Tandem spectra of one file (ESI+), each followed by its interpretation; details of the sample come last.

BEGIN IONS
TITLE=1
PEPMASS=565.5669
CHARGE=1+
105.969 70
281.297 291
282.279 999 C18H36NO+
283.281 112
299.307 151
309.324 169
310.310 899 C20H40NO+
311.315 106
327.337 88 C20H43N2O+
371.020 87
END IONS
Best ion formula, uncertain: C36H73N2O2+. The call may need more than this one scan. Eluted at 4.6 min.
Candidates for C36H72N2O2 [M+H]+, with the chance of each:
  N-[2-(hexadecanoylamino)ethyl]octadecanamide, CCCCCCCCCCCCCCCCCC(=O)NCCNC(=O)CCCCCCCCCCCCCCC 0.11
  CCCCCCCCCCCCCCCC(=O)NCCN(CC)C(=O)CCCCCCCCCCCCCCC (in silico) 0.05
  something else 0.84

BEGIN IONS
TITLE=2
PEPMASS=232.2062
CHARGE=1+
53.083 20
57.019 22
90.110 22
148.112 37 C10H14N+ (loss of C6H12)
174.129 98 C12H16N+ (loss of C4H10)
176.143 35 C12H18N+ (loss of C4H8)
232.206 999 precursor
END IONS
Composition C16H26N+; not identified further. A better scan would help confirm this. Eluted at 3.1 min.

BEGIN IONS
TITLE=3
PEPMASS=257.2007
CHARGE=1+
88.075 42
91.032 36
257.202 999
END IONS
Best ion formula, uncertain: C17H25N2+. Another ion of the same compound would help confirm this. Eluted at 2.7 min.

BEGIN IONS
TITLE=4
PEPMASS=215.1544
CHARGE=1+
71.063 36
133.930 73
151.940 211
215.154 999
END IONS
Best ion formula, uncertain: C14H19N2+. Another ion of the same compound would help confirm this. Eluted at 3.8 min.

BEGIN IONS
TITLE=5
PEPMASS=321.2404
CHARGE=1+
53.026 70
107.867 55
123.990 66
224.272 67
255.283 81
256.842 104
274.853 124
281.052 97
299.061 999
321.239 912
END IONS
Likely siloxane background ion. Eluted at 2.5 min.

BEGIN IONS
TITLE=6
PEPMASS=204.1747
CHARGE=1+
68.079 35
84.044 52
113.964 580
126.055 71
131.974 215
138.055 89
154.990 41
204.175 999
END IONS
No formula scored well. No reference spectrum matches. Eluted at 2.1 min.

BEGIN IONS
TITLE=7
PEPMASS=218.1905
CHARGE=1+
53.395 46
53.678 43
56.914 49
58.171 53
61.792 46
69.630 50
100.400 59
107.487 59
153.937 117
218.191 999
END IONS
Best ion formula, uncertain: C15H24N+. A better scan would help confirm this. Eluted at 4.6 min.

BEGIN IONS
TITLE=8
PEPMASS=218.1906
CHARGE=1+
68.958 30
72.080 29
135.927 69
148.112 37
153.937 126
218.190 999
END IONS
Best ion formula, uncertain: C15H24N+. Eluted at 3.9 min.

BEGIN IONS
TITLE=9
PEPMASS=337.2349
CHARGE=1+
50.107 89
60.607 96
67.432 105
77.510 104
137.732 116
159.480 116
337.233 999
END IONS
Best ion formula, uncertain: C18H34NaO4+. A better scan would help confirm this. Eluted at 2.5 min.

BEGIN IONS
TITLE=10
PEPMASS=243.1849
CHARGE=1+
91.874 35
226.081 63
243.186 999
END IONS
Best ion formula, uncertain: C16H23N2+. Another ion of the same compound would help confirm this. Eluted at 2.7 min.

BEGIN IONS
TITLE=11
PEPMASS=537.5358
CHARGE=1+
52.619 44
55.714 36
60.677 48
121.562 59
169.559 64
281.295 346 C18H37N2+
282.279 999 C18H36NO+
299.305 209 C18H39N2O+
333.605 58
END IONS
Ion C34H69N2O2+, likely [M+H]+ of C34H68N2O2; structure open. Eluted at 3.7 min.
Candidates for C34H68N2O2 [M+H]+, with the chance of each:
  N-[2-(hexadecanoylamino)ethyl]hexadecanamide, CCCCCCCCCCCCCCCC(=O)NCCNC(=O)CCCCCCCCCCCCCCC 0.57
  2-hexyl-N-[2-(2-hexyldecanoylamino)ethyl]decanamide, CCCCCCCCC(CCCCCC)C(=O)NCCNC(=O)C(CCCCCC)CCCCCCCC 0.04
  something else 0.39

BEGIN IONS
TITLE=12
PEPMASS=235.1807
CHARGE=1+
65.973 76
90.938 93
176.143 143 C12H18N+ (loss of C2H5NO)
190.159 96 C13H20N+ (loss of CH3NO)
235.181 999 precursor
END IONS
Ion C14H23N2O+, likely [M+H]+ of C14H22N2O; structure open. Eluted at 3.0 min.

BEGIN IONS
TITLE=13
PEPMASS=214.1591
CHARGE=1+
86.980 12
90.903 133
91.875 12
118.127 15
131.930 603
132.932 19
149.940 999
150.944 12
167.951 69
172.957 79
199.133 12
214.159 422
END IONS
Likely inorganic or metal-containing ion. Eluted at 2.8 min.

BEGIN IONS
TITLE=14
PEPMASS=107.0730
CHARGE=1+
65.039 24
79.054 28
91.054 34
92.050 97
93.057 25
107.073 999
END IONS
No formula scored well. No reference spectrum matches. Eluted at 4.1 min.

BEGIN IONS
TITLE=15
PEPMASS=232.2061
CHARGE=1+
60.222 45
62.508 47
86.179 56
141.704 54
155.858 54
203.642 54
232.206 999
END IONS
Best ion formula, uncertain: C16H26N+. A better scan would help confirm this. Eluted at 4.3 min.

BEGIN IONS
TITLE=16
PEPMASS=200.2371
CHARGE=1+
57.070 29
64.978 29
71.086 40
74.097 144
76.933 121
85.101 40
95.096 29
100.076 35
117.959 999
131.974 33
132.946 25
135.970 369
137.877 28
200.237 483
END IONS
Best ion formula, uncertain: C13H30N+. Much of the strong signal is not assigned to this ion. Eluted at 2.4 min.

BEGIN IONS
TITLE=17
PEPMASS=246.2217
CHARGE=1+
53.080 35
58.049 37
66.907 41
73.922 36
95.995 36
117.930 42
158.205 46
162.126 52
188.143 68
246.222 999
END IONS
Ion C17H28N+, likely [M+H]+ of C17H27N; structure open. Eluted at 2.7 min.

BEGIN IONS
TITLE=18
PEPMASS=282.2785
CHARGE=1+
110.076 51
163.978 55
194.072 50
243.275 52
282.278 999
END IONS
Best ion formula, uncertain: C18H36NO+. Eluted at 3.5 min.

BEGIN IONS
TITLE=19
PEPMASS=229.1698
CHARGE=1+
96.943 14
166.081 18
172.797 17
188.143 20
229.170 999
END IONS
Composition C15H21N2+; not identified further. Eluted at 3.1 min.

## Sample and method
Mass spectrometer: Q Exactive
Method: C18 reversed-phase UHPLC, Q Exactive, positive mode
Run type: blank
Project: SEED - Rat Cecum
Accession: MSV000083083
